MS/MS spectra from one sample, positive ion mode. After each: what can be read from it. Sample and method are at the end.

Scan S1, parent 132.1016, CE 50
Main peaks (>10%): m/z 44.0495 [C2H6N+ (C4H8O2 lost)], 86.0963 [C5H12N+ (CH2O2 lost)]
Other peaks (<10%): m/z 45.9016, 68.0495, 69.0701 [C5H9+ (CH5NO2 lost)], 86.0603, 90.0549 [C3H8NO2+ (C3H6 lost)]
Result: [M+H]+ of C6H13NO2; probably Leucine, CC(C)CC(N)C(=O)O or a near isomer. Likely class: Carboxylic acids and derivatives. RT = 9.8 min.
Candidates for C6H13NO2 [M+H]+, with the chance of each: Leucine, CC(C)CC(N)C(=O)O (82%) | not listed (18%)

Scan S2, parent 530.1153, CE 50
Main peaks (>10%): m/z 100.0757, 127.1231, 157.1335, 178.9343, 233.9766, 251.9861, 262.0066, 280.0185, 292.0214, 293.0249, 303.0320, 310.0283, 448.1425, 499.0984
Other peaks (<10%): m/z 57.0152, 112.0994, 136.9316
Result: Small ions: 157.1335 C8H17N2O+, 127.1231 C7H15N2+, 100.0757 C5H10NO+. RT = 9.8 min

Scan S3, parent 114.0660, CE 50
Main peaks (>10%): m/z 44.0494 [C2H6N+ (C2H2N2O lost)], 72.0809, 114.0660 [precursor]
Other peaks (<10%): m/z 59.0372, 86.0600, 86.0715 [C3H8N3+ (CO lost)]
Result: Likely Creatinine, CN1CC(=O)NC1=N (C4H7N3O, [M+H]+). Likely class: Carboxylic acids and derivatives. RT = 9.8 min.
Candidates for C4H7N3O [M+H]+, with the chance of each: Creatinine, CN1CC(=O)NC1=N (87%) | not listed (13%)

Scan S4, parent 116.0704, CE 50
Main peaks (>10%): m/z 70.0651 [C4H8N+ (CH2O2 lost)], 72.0807 [C4H10N+ (CO2 lost)], 98.0963, 116.0705 [precursor]
Other peaks (<10%): m/z 42.0335 [C2H4N+ (C3H6O2 lost)], 91.1230
Result: Ion C5H10NO2+, likely [M+H]+ of C5H9NO2; structure open. Likely class: Carboxylic acids and derivatives. The spectrum may be mixed. RT = 9.8 min.
Candidates for C5H9NO2 [M+H]+, with the chance of each: Proline, O=C(O)C1CCCN1 (37%) | not listed (63%)

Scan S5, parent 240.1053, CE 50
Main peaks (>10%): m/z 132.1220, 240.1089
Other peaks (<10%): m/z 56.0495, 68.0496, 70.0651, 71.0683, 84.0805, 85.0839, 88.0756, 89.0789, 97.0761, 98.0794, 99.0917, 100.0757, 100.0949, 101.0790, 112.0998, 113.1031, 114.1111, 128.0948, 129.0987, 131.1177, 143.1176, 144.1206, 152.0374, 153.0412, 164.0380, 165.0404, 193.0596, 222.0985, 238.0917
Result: Small ions: 100.0757 C5H10NO+, 88.0756 C4H10NO+, 84.0805 C5H10N+, 70.0651 C4H8N+, 56.0495 C3H6N+. The spectrum may be mixed. RT = 9.8 min

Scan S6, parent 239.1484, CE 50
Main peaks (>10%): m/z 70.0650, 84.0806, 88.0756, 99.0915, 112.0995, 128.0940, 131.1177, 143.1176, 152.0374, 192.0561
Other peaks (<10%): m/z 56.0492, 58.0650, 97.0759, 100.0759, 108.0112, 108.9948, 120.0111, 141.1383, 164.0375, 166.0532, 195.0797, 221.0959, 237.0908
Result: Small ions: 143.1176 C7H15N2O+, 131.1177 C6H15N2O+, 100.0759 C5H10NO+, 99.0915 C5H11N2+, 97.0759 C5H9N2+, 88.0756 C4H10NO+, 84.0806 C5H10N+, 70.0650 C4H8N+. The spectrum may be mixed. RT = 9.8 min

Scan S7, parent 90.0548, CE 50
Main peaks (>10%): m/z 44.0494 [C2H6N+ (CH2O2 lost)], 72.0807, 90.0551 [precursor]
Result: Tentatively Alanine, CC(N)C(=O)O (C3H7NO2, [M+H]+). Likely class: Carboxylic acids and derivatives. RT = 9.8 min.
Candidates for C3H7NO2 [M+H]+, with the chance of each: Alanine, CC(N)C(=O)O (51%) | Sarcosine, CNCC(=O)O (13%) | not listed (36%)

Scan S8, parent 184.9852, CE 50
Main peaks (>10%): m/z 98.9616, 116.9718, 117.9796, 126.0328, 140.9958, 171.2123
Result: Likely inorganic or metal-containing ion. RT = 9.8 min

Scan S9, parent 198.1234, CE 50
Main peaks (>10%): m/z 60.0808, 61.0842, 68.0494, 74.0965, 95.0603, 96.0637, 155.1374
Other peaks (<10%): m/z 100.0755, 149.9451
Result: Best ion formula, uncertain: C9H16N3O2+. Much of the strong signal is not assigned to this ion. RT = 9.8 min

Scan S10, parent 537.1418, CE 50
Main peaks (>10%): m/z 82.1156, 101.1296, 131.0042 [C2H8KN2S+], 277.0570, 299.0453 [C5H16N4NaO5S2+]
Result: Best ion formula, uncertain: C16H35KN4NaO8S2+. This ion alone may not settle the call. RT = 9.8 min

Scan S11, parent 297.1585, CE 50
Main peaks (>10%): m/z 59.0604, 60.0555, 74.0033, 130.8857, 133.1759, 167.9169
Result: Best ion formula, uncertain: C18H21N2O2+. A better scan would help confirm this. RT = 9.8 min

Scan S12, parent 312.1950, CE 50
Main peaks (>10%): m/z 72.0808 [C4H10N+], 74.0964 [C4H12N+], 162.0038, 239.1064 [C16H15O2+ (C4H11N lost)]
Result: Ion C20H26NO2+, likely [M+H]+ of C20H25NO2; structure open. A better scan would help confirm this. RT = 9.8 min.
Candidates for C20H25NO2 [M+H]+, with the chance of each: Adiphenine, CCN(CC)CCOC(=O)C(c1ccccc1)c1ccccc1 (39%) | not listed (61%)

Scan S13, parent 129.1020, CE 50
Main peaks (>10%): m/z 112.0993, 129.1021 [precursor]
Other peaks (<10%): m/z 54.8927, 83.0601 [C4H7N2+ (C2H6O lost)]
Result: Ion C6H13N2O+, likely [M+H]+ of C6H12N2O; structure open. RT = 9.8 min.
Candidates for C6H12N2O [M+H]+, with the chance of each: N-(3,4,5,6-tetrahydro-2H-azepin-7-yl)hydroxylamine, ONC1=NCCCCC1 (37%) | not listed (63%)

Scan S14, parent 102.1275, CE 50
Main peaks (>10%): m/z 74.0964 [C4H12N+ (C2H4 lost)], 102.1276 [precursor]
Other peaks (<10%): m/z 45.9262, 46.0650 [C2H8N+ (C4H8 lost)], 51.9761, 57.0444, 58.0654 [C3H8N+ (C3H8 lost)], 62.0391, 68.0462
Result: Tentatively Triethylamine, CCN(CC)CC (C6H15N, [M+H]+). Likely class: Organonitrogen compounds. RT = 9.8 min.
Candidates for C6H15N [M+H]+, with the chance of each: Triethylamine, CCN(CC)CC (68%) | not listed (32%)

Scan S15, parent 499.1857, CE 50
Main peaks (>10%): m/z 261.0877
Other peaks (<10%): m/z 157.1338 [C8H17N2O+]
Result: Best ion formula, uncertain: C16H36N4NaO8S2+. RT = 9.9 min

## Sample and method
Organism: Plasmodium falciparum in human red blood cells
MS platform: Thermo Orbitrap Exploris 240
Sample metadata: dose: 41 µM; health: infected; time: 12 h; strain: PfD7-GFP; material: red blood cells; chromatography: HILIC; Atlantis Premier BEH Z-HILIC (100 x 2.1mm, 1.7um)
Study: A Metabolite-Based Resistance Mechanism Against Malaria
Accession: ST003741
